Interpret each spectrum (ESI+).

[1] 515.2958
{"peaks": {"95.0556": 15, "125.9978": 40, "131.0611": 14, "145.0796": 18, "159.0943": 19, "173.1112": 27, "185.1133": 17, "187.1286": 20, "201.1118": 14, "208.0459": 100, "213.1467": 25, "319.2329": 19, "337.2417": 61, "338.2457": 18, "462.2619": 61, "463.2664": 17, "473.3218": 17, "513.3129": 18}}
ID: Formula: undetermined. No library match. Elutes at 219 s.

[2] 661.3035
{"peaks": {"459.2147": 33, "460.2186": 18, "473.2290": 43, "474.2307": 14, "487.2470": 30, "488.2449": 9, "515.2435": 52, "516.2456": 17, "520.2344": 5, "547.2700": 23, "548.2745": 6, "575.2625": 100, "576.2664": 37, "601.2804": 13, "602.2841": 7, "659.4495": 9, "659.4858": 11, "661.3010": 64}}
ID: Neutral losses: C2H4O2 to 601.2804, C6H10O4 to 515.2435. Formula: undetermined. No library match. Elutes at 388 s.

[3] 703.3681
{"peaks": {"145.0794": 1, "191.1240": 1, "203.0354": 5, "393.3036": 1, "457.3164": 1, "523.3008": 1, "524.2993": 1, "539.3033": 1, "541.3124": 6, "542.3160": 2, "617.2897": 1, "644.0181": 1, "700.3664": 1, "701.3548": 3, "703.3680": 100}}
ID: Best ion formula, uncertain: C36H56NaO12+. A better scan would help confirm this. Elutes at 230 s.

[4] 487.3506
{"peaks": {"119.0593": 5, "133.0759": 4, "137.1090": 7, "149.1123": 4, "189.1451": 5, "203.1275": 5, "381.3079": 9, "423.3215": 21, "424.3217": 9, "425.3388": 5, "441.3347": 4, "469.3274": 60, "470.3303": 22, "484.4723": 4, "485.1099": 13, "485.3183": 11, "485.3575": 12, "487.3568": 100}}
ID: Small ions: 133.0759 C8H9N2+. Formula: undetermined. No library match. Elutes at 349 s.

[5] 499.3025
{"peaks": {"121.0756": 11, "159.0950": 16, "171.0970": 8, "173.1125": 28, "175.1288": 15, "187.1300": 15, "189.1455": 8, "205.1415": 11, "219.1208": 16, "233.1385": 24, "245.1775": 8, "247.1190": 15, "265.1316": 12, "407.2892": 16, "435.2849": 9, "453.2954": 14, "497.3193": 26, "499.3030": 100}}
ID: Neutral losses: CH2O2 to 453.2954, CH2O2 + H2O to 435.2849. Small ions: 121.0756 C7H9N2+. Formula: undetermined. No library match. Elutes at 252 s.

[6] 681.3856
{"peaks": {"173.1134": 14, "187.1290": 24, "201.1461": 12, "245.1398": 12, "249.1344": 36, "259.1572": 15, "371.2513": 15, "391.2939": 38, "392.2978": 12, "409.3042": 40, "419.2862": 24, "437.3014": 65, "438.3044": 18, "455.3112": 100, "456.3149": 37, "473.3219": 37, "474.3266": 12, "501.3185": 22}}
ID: Best ion formula, uncertain: C36H57O12+. This ion alone may not settle the call. Elutes at 229 s.

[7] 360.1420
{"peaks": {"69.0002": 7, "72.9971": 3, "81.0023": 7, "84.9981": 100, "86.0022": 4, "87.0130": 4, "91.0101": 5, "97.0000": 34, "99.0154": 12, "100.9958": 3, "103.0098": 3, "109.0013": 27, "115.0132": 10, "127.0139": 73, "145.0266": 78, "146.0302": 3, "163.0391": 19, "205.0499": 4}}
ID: Formula candidates: C15H26N3O3S2+ (53% of fragment height). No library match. Elutes at 15 s.

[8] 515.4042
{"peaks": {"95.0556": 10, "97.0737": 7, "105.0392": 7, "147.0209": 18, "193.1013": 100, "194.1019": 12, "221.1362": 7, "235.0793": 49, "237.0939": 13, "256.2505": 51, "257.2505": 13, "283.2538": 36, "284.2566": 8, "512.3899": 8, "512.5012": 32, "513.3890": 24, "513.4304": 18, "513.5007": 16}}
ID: Formula: undetermined. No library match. Elutes at 440 s.

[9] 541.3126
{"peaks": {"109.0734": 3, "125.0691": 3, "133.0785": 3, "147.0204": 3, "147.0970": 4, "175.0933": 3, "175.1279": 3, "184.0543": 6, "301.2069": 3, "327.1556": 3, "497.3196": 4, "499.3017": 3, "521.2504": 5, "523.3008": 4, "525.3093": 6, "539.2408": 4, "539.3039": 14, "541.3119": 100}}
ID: Neutral losses: H2O to 523.3008, C2H2O to 499.3017. Formula: undetermined. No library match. Elutes at 251 s.

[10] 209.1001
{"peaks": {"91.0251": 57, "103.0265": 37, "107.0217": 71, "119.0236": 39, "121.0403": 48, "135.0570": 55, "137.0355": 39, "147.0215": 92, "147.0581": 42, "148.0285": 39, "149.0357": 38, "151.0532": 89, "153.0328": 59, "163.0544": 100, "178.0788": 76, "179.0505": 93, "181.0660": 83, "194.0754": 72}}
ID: Formula: undetermined. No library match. Elutes at 310 s.

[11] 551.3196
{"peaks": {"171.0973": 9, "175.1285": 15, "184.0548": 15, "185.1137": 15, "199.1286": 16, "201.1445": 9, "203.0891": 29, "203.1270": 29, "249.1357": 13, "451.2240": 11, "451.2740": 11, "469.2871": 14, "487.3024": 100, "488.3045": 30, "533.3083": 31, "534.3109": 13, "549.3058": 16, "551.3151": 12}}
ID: Neutral losses: H2O to 533.3083, CH2O2 + H2O to 487.3024. Formula: undetermined. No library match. Elutes at 225 s.

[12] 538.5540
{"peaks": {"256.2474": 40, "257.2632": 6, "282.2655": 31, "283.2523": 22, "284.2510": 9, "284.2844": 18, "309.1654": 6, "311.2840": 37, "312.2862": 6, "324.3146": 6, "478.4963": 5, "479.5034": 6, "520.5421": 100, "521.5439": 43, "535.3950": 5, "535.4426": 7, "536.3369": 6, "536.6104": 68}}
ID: Likely inorganic or metal-containing ion. A better scan would help confirm this. Confidence 0.78. Elutes at 515 s.

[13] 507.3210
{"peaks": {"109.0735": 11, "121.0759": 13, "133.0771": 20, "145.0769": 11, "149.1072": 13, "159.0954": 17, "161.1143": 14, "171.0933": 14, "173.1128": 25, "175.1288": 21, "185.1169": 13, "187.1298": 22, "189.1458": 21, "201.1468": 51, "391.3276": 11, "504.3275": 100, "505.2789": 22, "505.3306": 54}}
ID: Small ions: 149.1072 C9H13N2+, 121.0759 C7H9N2+. Formula: undetermined. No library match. Elutes at 235 s.

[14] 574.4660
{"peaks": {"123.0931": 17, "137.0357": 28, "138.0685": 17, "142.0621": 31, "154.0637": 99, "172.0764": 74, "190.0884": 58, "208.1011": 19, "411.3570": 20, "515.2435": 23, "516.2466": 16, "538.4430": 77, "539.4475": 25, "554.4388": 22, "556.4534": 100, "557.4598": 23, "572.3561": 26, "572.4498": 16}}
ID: Neutral losses: H2O to 556.4534, 2 H2O to 538.4430. Formula: undetermined. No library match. Elutes at 393 s.

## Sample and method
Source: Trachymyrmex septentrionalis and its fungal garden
Instrument: impact HD
This injection: latitude and longitude as deposited: 35.86 N, 78.76 W; material: fungus garden; extract: dichloromethane:methanol 2:1
Dataset: Trachymyrmex septentrionalis fungus gardens - NJ2017-NC2019
